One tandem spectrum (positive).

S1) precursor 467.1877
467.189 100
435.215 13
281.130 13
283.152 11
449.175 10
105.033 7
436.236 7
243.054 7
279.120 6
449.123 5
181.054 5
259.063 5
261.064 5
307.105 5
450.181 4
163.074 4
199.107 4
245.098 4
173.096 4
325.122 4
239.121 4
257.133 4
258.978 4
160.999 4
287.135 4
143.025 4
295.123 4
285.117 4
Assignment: Composition C21H32NaO10+; not identified further. Another ion of the same compound would help confirm this. RT 197 s.

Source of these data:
Organism or sample type: Homo sapiens
Mass spectrometer: maXis
Study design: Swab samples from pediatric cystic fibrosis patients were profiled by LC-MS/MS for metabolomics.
Clinical group: pediatric cystic fibrosis
Method: maXis LC-MS/MS
Dataset: Pediatric CF samples
